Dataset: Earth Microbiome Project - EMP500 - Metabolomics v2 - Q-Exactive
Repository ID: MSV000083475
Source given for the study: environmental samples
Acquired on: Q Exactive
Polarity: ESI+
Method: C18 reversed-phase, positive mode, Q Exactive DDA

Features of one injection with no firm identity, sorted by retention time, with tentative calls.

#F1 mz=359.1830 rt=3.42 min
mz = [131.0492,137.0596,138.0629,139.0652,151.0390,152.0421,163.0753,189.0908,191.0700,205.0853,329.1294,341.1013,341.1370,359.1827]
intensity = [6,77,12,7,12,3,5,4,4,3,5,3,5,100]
label = ["C9H7O+","C8H9O2+","","","C8H7O3+","","C10H11O2+","C12H13O2+","C11H11O3+","","","","","C19H28NaO5+ (precursor)"]
-> Tentative composition C19H28NaO5+. Estimated probability 0.57.

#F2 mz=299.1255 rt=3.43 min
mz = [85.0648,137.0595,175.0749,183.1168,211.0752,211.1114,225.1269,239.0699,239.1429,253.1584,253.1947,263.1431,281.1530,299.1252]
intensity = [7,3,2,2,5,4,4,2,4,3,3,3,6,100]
label = ["C5H9O+","C8H9O2+","C11H11O2+","C14H15+","C14H11O2+ (loss of C2H9NaO2)","C15H15O+ (loss of CH5NaO3)","C16H17O+ (loss of H3NaO3)","","","","","","","C16H20NaO4+ (precursor)"]
-> Tentative composition C16H20NaO4+. Estimated probability 0.59.

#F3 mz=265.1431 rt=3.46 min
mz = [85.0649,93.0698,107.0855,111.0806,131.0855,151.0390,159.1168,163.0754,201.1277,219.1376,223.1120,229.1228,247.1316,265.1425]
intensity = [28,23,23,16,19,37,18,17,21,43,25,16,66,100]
label = ["C5H9O+","C7H9+","C8H11+","C7H11O+","","C8H7O3+","","C10H11O2+","C14H17O+ (loss of CH2O2 + H2O)","C14H19O2+ (loss of CH2O2)","","C15H17O2+ (loss of 2 H2O)","","C15H21O4+ (precursor)"]
-> Composition C15H21O4+; not identified further. Estimated probability 0.99.

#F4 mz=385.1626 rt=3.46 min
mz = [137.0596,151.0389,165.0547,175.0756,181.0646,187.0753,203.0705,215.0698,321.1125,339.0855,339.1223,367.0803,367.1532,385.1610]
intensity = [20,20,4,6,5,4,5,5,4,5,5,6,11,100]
label = ["C8H9O2+","C8H7O3+","C9H9O3+","C11H11O2+","C13H9O+","C12H11O2+","C12H11O3+","C13H11O3+","","","","","","C20H26NaO6+ (precursor)"]
-> Likely formula C20H26O6 ([M+Na]+, ion C20H26NaO6+). Estimated probability 0.77.

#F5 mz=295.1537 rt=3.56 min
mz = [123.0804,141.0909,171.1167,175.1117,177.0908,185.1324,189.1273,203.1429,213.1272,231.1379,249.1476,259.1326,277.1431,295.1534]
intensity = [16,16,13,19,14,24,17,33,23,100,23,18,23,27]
label = ["C8H11O+","C8H13O2+","C13H15+","C12H15O+","C11H13O2+","C14H17+","C13H17O+","C14H19O+ (loss of C2H4O4)","C15H17O+ (loss of CH6O4)","C15H19O2+ (loss of CH2O2 + H2O)","C15H21O3+ (loss of CH2O2)","C16H19O3+ (loss of 2 H2O)","C16H21O4+ (loss of H2O)","C16H23O5+ (precursor)"]
-> Tentative composition C16H23O5+. A better scan would help confirm this. Estimated probability 0.89.

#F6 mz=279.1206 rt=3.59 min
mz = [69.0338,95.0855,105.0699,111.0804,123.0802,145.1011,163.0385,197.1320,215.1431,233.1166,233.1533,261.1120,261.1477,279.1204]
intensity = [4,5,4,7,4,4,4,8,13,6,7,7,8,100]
label = ["C4H5O+","C7H11+","C8H9+","C7H11O+","C8H11O+","","","","","","","","","C13H20NaO5+ (precursor)"]
-> Composition C13H20NaO5+; not identified further. Another ion of the same compound would help confirm this. Estimated probability 0.95.

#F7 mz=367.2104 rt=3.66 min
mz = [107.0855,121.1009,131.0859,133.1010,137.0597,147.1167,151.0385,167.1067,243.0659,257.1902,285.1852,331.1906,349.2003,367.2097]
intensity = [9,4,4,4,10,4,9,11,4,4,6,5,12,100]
label = ["C8H11+","","","","C8H9O2+","","C8H7O3+","C10H15O2+","","C18H25O+","C19H25O2+ (loss of CH6O4)","C20H27O4+ (loss of 2 H2O)","C20H29O5+ (loss of H2O)","C20H31O6+ (precursor)"]
-> Tentative composition C20H31O6+. Estimated probability 0.73.

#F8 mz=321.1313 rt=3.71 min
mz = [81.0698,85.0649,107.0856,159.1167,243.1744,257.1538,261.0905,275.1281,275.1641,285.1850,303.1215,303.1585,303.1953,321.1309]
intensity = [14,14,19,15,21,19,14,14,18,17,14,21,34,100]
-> Tentative composition C15H22NaO6+. A better scan would help confirm this.

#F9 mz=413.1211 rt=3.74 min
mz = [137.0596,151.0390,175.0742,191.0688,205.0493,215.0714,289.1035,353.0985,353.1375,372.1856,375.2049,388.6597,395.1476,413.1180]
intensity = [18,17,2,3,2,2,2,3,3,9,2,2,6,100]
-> Low-mass fragments fit 137.0596 C8H9O2+. Formula: undetermined. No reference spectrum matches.

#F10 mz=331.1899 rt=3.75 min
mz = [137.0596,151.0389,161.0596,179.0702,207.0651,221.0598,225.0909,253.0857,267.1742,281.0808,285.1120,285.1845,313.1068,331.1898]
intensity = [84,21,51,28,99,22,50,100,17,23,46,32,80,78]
label = ["C8H9O2+","C8H7O3+","C10H9O2+","C10H11O3+","C11H11O4+","","","","C19H23O+ (loss of CH2O2 + H2O)","","","C19H25O2+ (loss of CH2O2)","","C20H27O4+ (precursor)"]
-> Composition C20H27O4+; not identified further. Estimated probability 0.98.
Chance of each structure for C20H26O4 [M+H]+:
  dihydroguaiaretic acid, COc1cc(CC(C)C(C)Cc2ccc(O)c(OC)c2)ccc1O: 0.10
  dimethylnordihydroguarierate acid, COc1ccc(CC(C)C(C)Cc2ccc(OC)c(O)c2)cc1O: 0.04
  not listed: 0.86

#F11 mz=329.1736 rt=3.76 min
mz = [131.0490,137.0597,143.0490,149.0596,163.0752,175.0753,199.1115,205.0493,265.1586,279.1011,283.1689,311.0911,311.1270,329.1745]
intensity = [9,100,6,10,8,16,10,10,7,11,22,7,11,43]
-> Precursor loses CH2O2 to 283.1689. Formula candidates: C20H25O4+ (79% of fragment height). Assuming C20H25O4+: main product ions: 283.1689 C19H23O2+, 265.1586 C19H21O+, 205.0493 C11H9O4+, 199.1115 C14H15O+, 175.0753 C11H11O2+, 163.0752 C10H11O2+, 149.0596 C9H9O2+, 143.0490 C10H7O+, 137.0597 C8H9O2+, 131.0490 C9H7O+. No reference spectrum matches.

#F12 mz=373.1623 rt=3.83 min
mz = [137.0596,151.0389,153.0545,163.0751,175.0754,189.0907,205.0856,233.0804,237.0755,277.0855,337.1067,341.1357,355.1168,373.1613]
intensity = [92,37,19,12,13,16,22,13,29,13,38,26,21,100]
label = ["C8H9O2+","C8H7O3+","C8H9O3+","C10H11O2+","C11H11O2+","C12H13O2+","C12H13O3+","C13H13O4+","C12H13O5+","","","C18H22NaO5+ (loss of CH4O)","","C19H26NaO6+ (precursor)"]
-> Tentative composition C19H26NaO6+. Estimated probability 0.59.

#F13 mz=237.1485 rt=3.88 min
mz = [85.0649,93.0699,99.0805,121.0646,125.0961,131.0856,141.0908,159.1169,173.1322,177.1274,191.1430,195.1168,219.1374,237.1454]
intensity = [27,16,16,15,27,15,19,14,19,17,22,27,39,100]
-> Precursor loses H2O to 219.1374, CH2O2 to 191.1430, C2H4O2 to 177.1274, CH2O2 + H2O to 173.1322. Low-mass fragments fit 173.1322 C13H17+, 141.0908 C8H13O2+, 125.0961 C8H13O+, 121.0646 C8H9O+, 99.0805 C6H11O+, 93.0699 C7H9+, 85.0649 C5H9O+. Formula: undetermined. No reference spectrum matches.

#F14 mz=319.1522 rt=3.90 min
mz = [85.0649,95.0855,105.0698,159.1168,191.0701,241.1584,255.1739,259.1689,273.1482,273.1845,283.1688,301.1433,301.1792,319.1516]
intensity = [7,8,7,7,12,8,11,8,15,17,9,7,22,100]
label = ["C5H9O+","C7H11+","C8H9+","","C11H11O3+","","","","","","","","","C16H24NaO5+ (precursor)"]
-> Tentative composition C16H24NaO5+. Another ion of the same compound would help confirm this. Estimated probability 0.84.

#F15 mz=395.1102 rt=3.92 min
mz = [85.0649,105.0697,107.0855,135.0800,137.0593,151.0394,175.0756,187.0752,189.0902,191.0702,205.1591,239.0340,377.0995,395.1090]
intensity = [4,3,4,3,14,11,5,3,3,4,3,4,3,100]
label = ["C5H9O+","C8H9+","C8H11+","C9H11O+","C8H9O2+","C8H7O3+","C11H11O2+","C12H11O2+","C12H13O2+","C11H11O3+","","","C20H18NaO6+ (loss of H2O)","C20H20NaO7+ (precursor)"]
-> Tentative composition C20H20NaO7+. Estimated probability 0.83.
